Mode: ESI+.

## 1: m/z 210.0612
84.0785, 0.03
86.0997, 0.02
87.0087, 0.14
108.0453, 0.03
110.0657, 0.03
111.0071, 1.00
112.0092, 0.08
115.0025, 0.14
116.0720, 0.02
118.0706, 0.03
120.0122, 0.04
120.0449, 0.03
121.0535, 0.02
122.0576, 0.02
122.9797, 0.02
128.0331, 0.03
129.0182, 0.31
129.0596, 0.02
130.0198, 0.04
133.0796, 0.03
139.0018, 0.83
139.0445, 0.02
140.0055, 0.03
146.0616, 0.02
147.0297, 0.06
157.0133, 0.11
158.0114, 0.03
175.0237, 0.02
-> Peaks explained: 129.0182 C5H5O4+, 115.0025 C4H3O4+, 111.0071 C5H3O3+. Likely Citric acid, O=C(O)CC(O)(CC(=O)O)C(=O)O (C6H8O7, [M+NH4]+). Class: Carboxylic acids and derivatives. Confidence 0.78. Eluted at 0.4 min.
Chance of each structure for C6H8O7 [M+NH4]+: 0.78 Citric acid, O=C(O)CC(O)(CC(=O)O)C(=O)O; 0.22 something else

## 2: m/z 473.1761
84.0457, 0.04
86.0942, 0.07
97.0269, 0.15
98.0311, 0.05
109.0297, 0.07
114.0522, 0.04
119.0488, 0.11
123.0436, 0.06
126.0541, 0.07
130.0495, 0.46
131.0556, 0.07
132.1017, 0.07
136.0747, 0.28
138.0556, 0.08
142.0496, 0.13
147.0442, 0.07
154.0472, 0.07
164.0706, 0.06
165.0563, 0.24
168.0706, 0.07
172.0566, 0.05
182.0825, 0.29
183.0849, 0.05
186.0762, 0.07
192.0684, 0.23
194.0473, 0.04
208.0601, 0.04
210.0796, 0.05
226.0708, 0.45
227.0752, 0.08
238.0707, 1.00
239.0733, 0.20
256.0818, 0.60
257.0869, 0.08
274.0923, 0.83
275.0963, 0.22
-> Ion formula probably C20H29N2O11+. Confidence 0.78. Eluted at 0.6 min.

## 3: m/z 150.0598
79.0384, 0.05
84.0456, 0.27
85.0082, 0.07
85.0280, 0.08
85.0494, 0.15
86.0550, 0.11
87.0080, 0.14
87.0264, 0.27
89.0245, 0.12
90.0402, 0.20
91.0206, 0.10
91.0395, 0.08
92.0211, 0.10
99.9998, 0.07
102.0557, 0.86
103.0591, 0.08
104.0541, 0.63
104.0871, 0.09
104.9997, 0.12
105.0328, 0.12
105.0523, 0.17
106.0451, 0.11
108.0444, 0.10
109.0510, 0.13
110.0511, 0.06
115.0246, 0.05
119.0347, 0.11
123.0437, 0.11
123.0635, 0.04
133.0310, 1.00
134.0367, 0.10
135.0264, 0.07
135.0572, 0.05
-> Mass differences fit CH2O2 to 104.0541, CH4S to 102.0557. By mass alone: 102.0557 C4H8NO2+. Eluted at 0.4 min.

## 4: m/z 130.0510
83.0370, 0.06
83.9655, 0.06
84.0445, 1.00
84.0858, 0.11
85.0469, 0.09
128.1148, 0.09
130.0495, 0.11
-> Mass differences fit CH2O2 to 84.0445. By mass alone: 84.0445 C4H6NO+. Eluted at 0.5 min.

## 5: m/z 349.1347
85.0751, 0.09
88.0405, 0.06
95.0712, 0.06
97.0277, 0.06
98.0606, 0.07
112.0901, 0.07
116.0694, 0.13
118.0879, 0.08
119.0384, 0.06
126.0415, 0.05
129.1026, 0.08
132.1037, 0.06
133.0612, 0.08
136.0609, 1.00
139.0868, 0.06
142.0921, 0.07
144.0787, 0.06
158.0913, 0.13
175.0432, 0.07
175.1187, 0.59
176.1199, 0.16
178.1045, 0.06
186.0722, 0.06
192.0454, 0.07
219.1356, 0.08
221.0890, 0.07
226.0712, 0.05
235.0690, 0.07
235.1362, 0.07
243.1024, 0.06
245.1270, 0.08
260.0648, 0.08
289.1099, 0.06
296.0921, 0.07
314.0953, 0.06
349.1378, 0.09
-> C12H21N4O8+; most likely C12H20N4O8 as [M+H]+. No structure assigned. Class: Carboxylic acids and derivatives. This scan alone may not settle the call. Confidence 0.86. Eluted at 0.5 min.
Chance of each structure for C12H20N4O8 [M+H]+: 0.21 N=C(N)NCCCC(NC(=O)C(O)(CC(=O)O)CC(=O)O)C(=O)O; 0.05 N2-(2-Carboxymethyl-2-hydroxysuccinoyl)arginine, COC(=O)C(O)(CC(=O)O)C(=O)NC(CCCNC(=N)N)C(=O)O; 0.74 something else

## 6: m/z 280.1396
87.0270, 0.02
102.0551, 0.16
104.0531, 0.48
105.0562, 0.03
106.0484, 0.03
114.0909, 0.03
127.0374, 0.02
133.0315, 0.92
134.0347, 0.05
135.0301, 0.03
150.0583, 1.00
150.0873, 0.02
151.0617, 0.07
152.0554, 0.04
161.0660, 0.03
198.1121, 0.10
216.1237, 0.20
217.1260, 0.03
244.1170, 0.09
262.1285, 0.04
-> Ion formula probably C11H22NO7+. Another ion of the same compound would help confirm this. Some main peaks are unassigned, so the spectrum may be mixed. Eluted at 0.4 min.

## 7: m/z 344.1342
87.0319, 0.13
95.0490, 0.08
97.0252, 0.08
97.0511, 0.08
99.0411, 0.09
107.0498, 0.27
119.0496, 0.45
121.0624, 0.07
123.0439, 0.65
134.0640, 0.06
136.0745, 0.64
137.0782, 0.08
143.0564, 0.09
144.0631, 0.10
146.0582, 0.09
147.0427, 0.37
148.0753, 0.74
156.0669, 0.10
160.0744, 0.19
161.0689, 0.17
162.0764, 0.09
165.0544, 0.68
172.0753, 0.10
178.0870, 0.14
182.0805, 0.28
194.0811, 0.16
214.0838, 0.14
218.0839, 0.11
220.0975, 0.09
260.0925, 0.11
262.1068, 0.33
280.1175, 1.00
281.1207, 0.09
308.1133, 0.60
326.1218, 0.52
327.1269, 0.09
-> Likely N-Fructosyl tyrosine, O=C(O)C(Cc1ccc(O)cc1)NCC1(O)OC(CO)C(O)C1O or a close isomer (C15H21NO8, [M+H]+). Confidence 0.80. Eluted at 0.6 min.
Chance of each structure for C15H21NO8 [M+H]+: 0.16 N-(1-deoxy-fructopyranos-1-yl)-tyrosine betaine, O=C(O)C(Cc1ccc(O)cc1)NCC1(O)OCC(O)C(O)C1O; 0.16 N-Fructosyl tyrosine, O=C(O)C(Cc1ccc(O)cc1)NCC1(O)OC(CO)C(O)C1O; 0.04 O=C(O)C(Cc1ccc(O)cc1)NCC(=O)C(O)C(O)C(O)CO; 0.64 something else

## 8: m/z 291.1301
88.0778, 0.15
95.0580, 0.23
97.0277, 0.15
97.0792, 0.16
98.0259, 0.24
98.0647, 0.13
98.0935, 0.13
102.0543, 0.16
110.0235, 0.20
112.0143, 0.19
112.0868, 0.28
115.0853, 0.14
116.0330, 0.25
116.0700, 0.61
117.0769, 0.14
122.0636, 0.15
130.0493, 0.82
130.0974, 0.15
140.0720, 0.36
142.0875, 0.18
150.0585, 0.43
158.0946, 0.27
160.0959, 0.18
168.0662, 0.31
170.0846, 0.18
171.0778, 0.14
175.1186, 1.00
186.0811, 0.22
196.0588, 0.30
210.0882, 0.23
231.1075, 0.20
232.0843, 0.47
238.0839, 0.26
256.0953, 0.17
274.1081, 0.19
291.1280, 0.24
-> Ion formula probably C10H19N4O6+. Class: Carboxylic acids and derivatives. Confidence 0.58. Eluted at 0.4 min.
Chance of each structure for C10H18N4O6 [M+H]+: 0.19 N=C(N)NCCCC(NC(=O)CC(O)C(=O)O)C(=O)O; 0.08 Argininosuccinic acid, N=C(NCCCC(N)C(=O)O)NC(CC(=O)O)C(=O)O; 0.06 NC(N)=NCCCC(NC(CC(=O)O)C(=O)O)C(=O)O; 0.04 N2-(3-Carboxy-2-hydroxy-1-oxopropyl)arginine, N=C(N)NCCCC(NC(=O)C(O)CC(=O)O)C(=O)O; 0.63 something else

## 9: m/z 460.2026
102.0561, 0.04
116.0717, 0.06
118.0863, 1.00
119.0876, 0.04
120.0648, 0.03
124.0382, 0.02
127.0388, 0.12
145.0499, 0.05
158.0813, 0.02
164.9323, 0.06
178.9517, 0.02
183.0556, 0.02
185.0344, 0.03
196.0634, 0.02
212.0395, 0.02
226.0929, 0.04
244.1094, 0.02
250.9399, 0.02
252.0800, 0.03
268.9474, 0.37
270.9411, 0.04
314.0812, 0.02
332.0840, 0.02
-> Ion formula probably C17H34NO13+. This scan alone may not settle the call. Confidence 0.76. Eluted at 0.3 min.

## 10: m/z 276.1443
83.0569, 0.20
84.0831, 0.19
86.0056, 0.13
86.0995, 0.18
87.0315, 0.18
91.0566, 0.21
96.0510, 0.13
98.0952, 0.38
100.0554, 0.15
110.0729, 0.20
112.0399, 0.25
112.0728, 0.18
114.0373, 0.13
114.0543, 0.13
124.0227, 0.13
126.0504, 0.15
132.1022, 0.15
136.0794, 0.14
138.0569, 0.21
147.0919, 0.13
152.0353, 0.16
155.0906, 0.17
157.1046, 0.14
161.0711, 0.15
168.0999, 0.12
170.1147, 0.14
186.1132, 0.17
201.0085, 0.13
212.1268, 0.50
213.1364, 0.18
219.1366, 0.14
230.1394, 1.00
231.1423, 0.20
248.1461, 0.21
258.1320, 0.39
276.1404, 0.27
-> Peaks explained: 258.1320 C12H20NO5+, 230.1394 C11H20NO4+, 212.1268 C11H18NO3+, 186.1132 C9H16NO3+, 112.0399 C5H6NO2+, 98.0952 C6H12N+. The ion is C12H22NO6+. Eluted at 0.7 min.

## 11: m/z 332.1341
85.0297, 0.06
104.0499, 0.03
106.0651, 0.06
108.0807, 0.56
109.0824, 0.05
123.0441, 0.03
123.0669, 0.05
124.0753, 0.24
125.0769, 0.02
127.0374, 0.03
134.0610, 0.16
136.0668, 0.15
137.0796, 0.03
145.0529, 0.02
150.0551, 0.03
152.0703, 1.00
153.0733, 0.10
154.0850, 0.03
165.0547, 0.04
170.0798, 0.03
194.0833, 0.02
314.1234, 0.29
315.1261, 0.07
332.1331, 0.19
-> Assigned ions: 152.0703 C8H10NO2+, 108.0807 C7H10N+. Tentatively Pyridoxine + O-Hex, Cc1ncc(COC2OC(CO)C(O)C(O)C2O)c(CO)c1O or a related isomer (C14H21NO8, [M+H]+). Class: Pyridines and derivatives. Confidence 0.65. Eluted at 0.6 min.
Chance of each structure for C14H21NO8 [M+H]+: 0.23 Pyridoxine + O-Hex, Cc1ncc(COC2OC(CO)C(O)C(O)C2O)c(CO)c1O; 0.06 Cc1ncc(COCC2OC(O)C(O)C(O)C2O)c(CO)c1O; 0.04 Cc1ncc(COC2(CO)OC(CO)C(O)C2O)c(CO)c1O; 0.67 something else

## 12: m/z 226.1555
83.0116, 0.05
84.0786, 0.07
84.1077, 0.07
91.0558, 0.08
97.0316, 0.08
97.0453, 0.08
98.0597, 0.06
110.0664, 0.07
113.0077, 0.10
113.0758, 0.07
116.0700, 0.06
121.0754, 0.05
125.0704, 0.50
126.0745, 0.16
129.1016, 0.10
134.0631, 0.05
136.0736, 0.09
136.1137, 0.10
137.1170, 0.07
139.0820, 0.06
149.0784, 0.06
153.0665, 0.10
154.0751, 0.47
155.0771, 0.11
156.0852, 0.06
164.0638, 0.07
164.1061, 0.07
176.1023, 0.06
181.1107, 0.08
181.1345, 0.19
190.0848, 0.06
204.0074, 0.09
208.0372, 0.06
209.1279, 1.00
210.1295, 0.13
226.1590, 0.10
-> Fragments: 209.1279 C11H17N2O2+, 181.1345 C10H17N2O+, 164.1061 C10H14NO+, 153.0665 C7H9N2O2+, 125.0704 C6H9N2O+, 98.0597 C5H8NO+. Ion formula probably C11H20N3O2+. Confidence 0.74. Eluted at 0.8 min.

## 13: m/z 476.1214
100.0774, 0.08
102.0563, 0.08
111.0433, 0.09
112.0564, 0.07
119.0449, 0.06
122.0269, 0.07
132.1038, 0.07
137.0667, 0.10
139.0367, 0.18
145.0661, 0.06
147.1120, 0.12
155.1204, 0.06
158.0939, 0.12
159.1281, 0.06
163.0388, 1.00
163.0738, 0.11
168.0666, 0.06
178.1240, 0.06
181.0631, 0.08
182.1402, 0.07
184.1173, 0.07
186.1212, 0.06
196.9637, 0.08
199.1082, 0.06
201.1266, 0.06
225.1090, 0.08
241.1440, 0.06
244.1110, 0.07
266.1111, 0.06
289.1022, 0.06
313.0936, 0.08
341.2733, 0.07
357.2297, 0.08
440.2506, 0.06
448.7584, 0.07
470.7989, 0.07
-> The ion is C19H26NO11S+. This scan alone may not settle the call. Confidence 0.95. Eluted at 0.8 min.

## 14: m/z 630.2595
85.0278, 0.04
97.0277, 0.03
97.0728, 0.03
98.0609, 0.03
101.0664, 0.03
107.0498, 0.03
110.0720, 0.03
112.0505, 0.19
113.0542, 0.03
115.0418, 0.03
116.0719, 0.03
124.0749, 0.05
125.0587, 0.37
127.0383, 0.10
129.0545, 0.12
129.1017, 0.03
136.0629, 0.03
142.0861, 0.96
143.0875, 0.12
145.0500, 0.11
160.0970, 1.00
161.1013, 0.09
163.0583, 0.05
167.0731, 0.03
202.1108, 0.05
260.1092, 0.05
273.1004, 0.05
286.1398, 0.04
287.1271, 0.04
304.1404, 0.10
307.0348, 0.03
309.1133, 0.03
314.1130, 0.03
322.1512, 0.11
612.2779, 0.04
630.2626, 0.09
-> C25H44NO17+; most likely C25H43NO17 as [M+H]+. No structure assigned. Class: Organooxygen compounds. Confidence 0.85. Eluted at 0.8 min.

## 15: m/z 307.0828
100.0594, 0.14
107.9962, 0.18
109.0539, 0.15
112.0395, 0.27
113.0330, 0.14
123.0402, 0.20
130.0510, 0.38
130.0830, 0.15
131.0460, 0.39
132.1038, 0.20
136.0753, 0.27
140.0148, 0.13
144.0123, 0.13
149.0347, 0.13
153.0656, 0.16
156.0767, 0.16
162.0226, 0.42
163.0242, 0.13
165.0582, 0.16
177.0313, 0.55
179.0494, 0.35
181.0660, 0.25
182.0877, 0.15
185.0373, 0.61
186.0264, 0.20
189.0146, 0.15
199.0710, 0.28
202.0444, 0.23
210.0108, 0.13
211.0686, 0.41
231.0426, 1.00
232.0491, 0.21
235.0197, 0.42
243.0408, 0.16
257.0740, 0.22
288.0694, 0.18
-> Mass differences fit C2H5NO2 to 232.0491. By mass alone: 112.0395 C5H6NO2+. Eluted at 0.7 min.

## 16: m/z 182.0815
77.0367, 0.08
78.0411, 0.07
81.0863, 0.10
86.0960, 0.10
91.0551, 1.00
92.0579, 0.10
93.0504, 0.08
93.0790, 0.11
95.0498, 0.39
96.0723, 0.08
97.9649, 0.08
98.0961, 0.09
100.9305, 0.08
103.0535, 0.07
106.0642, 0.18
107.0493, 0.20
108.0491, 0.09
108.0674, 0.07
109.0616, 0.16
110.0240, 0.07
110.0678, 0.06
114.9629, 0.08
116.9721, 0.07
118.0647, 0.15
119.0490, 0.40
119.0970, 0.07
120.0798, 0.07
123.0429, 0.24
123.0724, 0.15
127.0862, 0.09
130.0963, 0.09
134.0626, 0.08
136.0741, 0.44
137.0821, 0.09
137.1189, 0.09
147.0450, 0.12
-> Fragments: 119.0490 C8H7O+, 91.0551 C7H7+. C9H12NO3+; most likely C9H11NO3 as [M+H]+. No structure assigned. Confidence 0.90. Eluted at 0.8 min.
Chance of each structure for C9H11NO3 [M+H]+: 0.10 Tyrosine, NC(Cc1ccc(O)cc1)C(=O)O; 0.05 o-Tyrosine, NC(Cc1ccccc1O)C(=O)O; 0.04 3-Hydroxyphenylalanine, NC(Cc1cccc(O)c1)C(=O)O; 0.81 something else

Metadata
Organism: Solanum tuberosum
Mass spectrometer: maXis Impact
Sample: strain: All Red; flesh color: Red; material: potato tuber; method: C18 reversed-phase, positive polarity, maXis Impact; treatment: Steamed
Dataset: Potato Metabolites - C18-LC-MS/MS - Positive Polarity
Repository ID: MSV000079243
